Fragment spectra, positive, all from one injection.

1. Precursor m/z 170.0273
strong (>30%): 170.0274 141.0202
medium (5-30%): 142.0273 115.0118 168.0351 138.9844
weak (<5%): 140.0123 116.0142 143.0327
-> Likely calcium adduct ion: CaC9H8N+. Estimated probability 0.57. RT 159 s.

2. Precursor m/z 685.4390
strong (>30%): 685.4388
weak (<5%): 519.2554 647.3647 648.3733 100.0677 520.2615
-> Ion formula probably C42H63NaO4P+. Another ion of the same compound would help confirm this. RT 470 s.

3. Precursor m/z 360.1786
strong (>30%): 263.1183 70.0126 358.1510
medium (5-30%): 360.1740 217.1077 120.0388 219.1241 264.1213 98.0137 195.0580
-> Likely calcium adduct ion: CaC12H31N3O5Na+. Estimated probability 0.58. RT 154 s.

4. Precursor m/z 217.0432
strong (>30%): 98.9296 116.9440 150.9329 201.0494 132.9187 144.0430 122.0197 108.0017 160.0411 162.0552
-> Reads as inorganic or metal-containing ion. A better scan would help confirm this. Estimated probability 0.76. RT 130 s.

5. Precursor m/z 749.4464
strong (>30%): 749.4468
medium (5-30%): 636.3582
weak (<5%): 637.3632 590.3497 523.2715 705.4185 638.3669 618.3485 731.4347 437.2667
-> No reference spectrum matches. Formula: undetermined. RT 261 s.

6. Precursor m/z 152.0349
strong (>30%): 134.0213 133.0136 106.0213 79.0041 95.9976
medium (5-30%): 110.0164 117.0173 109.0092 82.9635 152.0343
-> Ion formula probably C7H6NO3+. The call may need more than this one scan. Much of the strong signal is not assigned to this ion. RT 168 s.

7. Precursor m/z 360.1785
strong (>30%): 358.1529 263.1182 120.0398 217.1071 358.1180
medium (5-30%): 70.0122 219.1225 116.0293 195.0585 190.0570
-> Likely calcium adduct ion: CaC12H31N3O5Na+. Estimated probability 0.58. RT 157 s.

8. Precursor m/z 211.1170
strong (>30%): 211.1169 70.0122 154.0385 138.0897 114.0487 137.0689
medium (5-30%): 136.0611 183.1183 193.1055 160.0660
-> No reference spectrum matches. Formula: undetermined. Neutral losses: H2O to 193.1055. RT 160 s.

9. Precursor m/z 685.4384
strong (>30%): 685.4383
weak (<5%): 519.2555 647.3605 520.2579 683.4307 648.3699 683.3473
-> Ion formula probably C42H63NaO4P+. Another ion of the same compound would help confirm this. RT 469 s.

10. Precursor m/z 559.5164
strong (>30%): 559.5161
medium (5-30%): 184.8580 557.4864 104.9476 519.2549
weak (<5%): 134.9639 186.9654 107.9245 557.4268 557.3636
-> Reads as inorganic or metal-containing ion. A better scan would help confirm this. Estimated probability 0.75. RT 449 s.

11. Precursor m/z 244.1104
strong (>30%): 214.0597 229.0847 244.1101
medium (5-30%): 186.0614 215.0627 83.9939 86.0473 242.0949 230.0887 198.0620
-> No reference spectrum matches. Formula candidates: C13H14N3O2+ (41% of fragment height). RT 126 s.

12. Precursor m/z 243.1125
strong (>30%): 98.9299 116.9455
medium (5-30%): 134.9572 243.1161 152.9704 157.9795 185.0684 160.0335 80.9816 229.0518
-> Reads as inorganic or metal-containing ion. Estimated probability 0.80. RT 296 s.

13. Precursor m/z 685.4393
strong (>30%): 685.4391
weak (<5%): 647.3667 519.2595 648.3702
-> Ion formula probably C42H63NaO4P+. Another ion of the same compound would help confirm this. RT 465 s.

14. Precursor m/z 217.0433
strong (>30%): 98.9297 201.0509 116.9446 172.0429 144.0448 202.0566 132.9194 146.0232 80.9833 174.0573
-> Reads as inorganic or metal-containing ion. A better scan would help confirm this. Estimated probability 0.76. RT 132 s.

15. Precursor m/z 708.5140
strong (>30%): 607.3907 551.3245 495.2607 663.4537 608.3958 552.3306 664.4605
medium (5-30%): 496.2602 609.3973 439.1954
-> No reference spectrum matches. Formula candidates: C37H76NO7P2+ (86% of fragment height). Neutral losses: C2H7N to 663.4537. RT 493 s.

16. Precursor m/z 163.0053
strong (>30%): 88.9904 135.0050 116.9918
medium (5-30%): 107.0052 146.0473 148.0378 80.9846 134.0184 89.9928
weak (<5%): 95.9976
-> Reads as metal adduct ion. Estimated probability 0.52. RT 110 s.

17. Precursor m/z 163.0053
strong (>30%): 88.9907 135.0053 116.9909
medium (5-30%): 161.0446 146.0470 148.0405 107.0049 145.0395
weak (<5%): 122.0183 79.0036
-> Reads as metal adduct ion. Estimated probability 0.52. RT 108 s.

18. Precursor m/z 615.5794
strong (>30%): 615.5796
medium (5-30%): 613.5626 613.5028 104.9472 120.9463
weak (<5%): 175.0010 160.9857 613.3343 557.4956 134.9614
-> Reads as inorganic or metal-containing ion. A better scan would help confirm this. Estimated probability 0.76. RT 449 s.

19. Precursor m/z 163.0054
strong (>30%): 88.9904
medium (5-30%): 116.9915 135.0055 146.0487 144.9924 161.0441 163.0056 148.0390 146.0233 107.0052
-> Reads as metal adduct ion. Estimated probability 0.52. RT 104 s.

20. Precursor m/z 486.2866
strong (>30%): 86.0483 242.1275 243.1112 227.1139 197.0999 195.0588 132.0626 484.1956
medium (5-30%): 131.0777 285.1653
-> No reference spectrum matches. Formula: undetermined. RT 194 s.

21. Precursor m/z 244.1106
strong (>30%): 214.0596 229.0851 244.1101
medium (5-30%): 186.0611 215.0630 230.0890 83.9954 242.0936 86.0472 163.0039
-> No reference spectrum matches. Formula candidates: C13H14N3O2+ (49% of fragment height). RT 124 s.

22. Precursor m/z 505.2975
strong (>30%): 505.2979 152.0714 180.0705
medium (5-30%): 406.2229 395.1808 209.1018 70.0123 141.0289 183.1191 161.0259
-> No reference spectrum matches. Formula: undetermined. Fragments with one fitting formula: 152.0714 C8H10NO2+, 141.0289 C5H5N2O3+. RT 190 s.

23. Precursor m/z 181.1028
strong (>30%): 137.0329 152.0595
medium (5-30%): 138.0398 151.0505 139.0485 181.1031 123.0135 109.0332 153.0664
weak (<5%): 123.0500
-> Ion formula probably C14H13+. The call may need more than this one scan. Much of the strong signal is not assigned to this ion. RT 192 s.

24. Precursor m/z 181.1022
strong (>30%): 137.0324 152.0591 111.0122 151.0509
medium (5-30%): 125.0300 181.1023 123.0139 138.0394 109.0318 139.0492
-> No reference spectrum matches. Formula: undetermined. RT 198 s.

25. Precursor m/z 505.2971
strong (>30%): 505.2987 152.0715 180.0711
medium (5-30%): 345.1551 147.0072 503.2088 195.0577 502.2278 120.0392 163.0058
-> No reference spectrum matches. Formula: undetermined. Fragments with one fitting formula: 152.0715 C8H10NO2+. RT 192 s.

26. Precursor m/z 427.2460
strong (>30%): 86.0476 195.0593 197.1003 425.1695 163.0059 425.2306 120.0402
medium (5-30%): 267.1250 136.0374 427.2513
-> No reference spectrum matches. Formula: undetermined. RT 190 s.

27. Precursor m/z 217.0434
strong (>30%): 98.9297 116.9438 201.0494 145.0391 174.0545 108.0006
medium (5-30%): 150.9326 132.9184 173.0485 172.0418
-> Reads as inorganic or metal-containing ion. A better scan would help confirm this. Estimated probability 0.75. RT 129 s.

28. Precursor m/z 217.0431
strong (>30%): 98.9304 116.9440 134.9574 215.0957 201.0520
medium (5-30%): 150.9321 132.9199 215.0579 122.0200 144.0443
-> Reads as inorganic or metal-containing ion. A better scan would help confirm this. Estimated probability 0.76. RT 133 s.

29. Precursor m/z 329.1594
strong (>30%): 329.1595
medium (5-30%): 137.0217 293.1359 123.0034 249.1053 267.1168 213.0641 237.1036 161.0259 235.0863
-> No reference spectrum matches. Formula: undetermined. Neutral losses: 2 H2O to 293.1359. RT 214 s.

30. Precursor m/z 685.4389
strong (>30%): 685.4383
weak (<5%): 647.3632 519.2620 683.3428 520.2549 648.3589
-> Ion formula probably C42H63NaO4P+. Another ion of the same compound would help confirm this. RT 467 s.

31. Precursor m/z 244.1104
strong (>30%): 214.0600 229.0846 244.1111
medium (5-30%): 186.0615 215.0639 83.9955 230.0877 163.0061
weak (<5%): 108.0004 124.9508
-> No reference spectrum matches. Formula candidates: C13H14N3O2+ (43% of fragment height). RT 120 s.

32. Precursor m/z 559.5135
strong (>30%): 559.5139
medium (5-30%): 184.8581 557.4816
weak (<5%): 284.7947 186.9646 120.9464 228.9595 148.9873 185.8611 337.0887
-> Reads as inorganic or metal-containing ion. A better scan would help confirm this. Estimated probability 0.70. RT 446 s.

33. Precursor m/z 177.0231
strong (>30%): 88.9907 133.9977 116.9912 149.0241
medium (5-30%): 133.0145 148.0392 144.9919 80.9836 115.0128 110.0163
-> Likely calcium adduct ion: CaC5H12NOCl+. Estimated probability 0.59. RT 156 s.

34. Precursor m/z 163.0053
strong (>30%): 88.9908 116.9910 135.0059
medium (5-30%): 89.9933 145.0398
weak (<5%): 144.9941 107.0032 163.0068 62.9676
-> Reads as metal adduct ion. Estimated probability 0.52. RT 112 s.

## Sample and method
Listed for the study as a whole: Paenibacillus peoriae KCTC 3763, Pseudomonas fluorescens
MS platform: impact HD
Material: ground coffee culture extract
Extract: 50% methanol in water
Time: day 7
Data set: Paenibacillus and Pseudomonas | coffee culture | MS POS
